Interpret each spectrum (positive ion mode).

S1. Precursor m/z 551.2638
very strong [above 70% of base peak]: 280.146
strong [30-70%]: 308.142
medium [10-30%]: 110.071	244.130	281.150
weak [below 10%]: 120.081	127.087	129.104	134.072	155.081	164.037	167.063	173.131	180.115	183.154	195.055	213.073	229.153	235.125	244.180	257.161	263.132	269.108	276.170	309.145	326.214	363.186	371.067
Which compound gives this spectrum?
C28H35N6O6+; most likely C28H34N6O6 as [M+H]+. No structure assigned. Class: Carboxylic acids and derivatives. A better scan would help confirm this. Eluted at 5.2 min.
Assigned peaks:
  326.214: C21H28NO2+
  280.146: C17H18N3O+
  269.108: C19H13N2+
  263.132: C16H15N4+
  257.161: C11H21N4O3+
  244.130: C10H18N3O4+
  235.125: C16H15N2+
  229.153: C11H21N2O3+
  195.055: C12H7N2O+
  173.131: C13H17+
  155.081: C7H11N2O2+
  134.072: C7H8N3+
  129.104: C6H13N2O+
  120.081: C8H10N+
  110.071: C5H8N3+

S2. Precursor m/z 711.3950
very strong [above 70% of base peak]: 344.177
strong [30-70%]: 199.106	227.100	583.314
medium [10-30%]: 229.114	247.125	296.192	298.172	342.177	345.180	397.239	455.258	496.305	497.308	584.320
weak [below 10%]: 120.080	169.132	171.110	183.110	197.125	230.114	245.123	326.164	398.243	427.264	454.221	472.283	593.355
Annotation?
Unassigned. Eluted at 4.4 min.

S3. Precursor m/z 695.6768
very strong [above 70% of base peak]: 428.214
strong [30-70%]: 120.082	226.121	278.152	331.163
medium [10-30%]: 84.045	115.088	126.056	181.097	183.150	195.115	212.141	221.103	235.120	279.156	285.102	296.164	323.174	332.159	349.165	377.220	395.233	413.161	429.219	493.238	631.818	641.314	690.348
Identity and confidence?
Low-mass fragments fit 115.088 C5H11N2O+, 84.045 C4H6NO+. Possible markers: 84.045 (glutamate or glutamine fragment). Eluted at 5.0 min.

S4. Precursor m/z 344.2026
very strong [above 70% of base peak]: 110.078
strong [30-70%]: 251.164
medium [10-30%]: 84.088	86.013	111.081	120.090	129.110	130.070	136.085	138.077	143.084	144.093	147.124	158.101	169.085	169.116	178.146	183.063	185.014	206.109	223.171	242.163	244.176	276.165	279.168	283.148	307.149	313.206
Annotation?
Low-mass fragments fit 147.124 C5H15N4O+. Eluted at 4.2 min.

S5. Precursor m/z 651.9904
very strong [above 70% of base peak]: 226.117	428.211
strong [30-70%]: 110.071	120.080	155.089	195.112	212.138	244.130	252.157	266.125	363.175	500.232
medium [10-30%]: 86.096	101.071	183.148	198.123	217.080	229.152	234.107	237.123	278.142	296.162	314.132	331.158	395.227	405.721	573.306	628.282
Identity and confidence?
Low-mass fragments fit 101.071 C4H9N2O+, 86.096 C5H12N+. Possible markers: 86.096 (leucine or isoleucine immonium). Eluted at 4.7 min.

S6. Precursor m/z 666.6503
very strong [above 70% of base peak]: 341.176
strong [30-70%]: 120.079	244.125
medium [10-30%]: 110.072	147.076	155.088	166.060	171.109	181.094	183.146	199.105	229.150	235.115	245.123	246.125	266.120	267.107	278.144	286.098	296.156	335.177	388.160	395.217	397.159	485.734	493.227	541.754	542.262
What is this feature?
Unknown. Eluted at 5.2 min.

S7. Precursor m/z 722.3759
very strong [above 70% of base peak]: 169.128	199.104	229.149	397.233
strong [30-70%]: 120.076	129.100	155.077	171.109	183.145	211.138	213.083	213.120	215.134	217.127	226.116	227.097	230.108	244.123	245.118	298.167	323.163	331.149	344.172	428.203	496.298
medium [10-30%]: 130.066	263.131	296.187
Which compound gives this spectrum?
Ion formula probably C36H53N5NaO9+. This ion alone may not settle the call. Eluted at 4.4 min.
Assigned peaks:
  244.123: C5H18N5O6+
  227.097: C5H15N4O6+
  217.127: C6H18N4NaO3+
  130.066: C9H8N+
  120.076: C3H10N3O2+

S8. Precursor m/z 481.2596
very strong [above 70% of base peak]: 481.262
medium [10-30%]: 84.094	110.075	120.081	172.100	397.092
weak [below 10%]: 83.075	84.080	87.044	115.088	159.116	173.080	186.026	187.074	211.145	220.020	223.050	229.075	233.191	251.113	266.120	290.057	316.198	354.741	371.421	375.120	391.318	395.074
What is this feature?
Low-mass fragments fit 115.088 C5H11N2O+, 87.044 C4H7O2+, 84.080 C5H10N+. Possible markers: 84.080 (lysine or pipecolate immonium). Eluted at 5.8 min.

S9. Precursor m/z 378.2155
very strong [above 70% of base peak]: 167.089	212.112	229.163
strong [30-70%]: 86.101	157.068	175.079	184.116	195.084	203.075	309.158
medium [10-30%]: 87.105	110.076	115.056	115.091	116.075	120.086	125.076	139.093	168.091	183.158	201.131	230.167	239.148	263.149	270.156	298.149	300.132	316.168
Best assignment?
Ion formula probably C17H32NO8+. The call may need more than this one scan. Much of the strong signal is not assigned to this ion. Eluted at 3.5 min.

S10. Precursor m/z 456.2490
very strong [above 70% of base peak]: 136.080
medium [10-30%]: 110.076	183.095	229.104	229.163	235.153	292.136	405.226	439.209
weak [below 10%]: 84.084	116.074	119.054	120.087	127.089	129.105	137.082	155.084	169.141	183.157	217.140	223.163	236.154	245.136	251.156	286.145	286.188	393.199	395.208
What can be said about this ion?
Ion formula probably C25H34N3O5+. This ion alone may not settle the call. Much of the strong signal is not assigned to this ion. Eluted at 4.2 min.

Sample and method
Source given for the study: environmental samples
Acquired on: maXis
Preparation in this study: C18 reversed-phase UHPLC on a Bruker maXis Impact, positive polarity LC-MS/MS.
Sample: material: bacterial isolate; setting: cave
Project: Cave Bacteria Metabolic Profiling
Keywords: Cave Bacteria
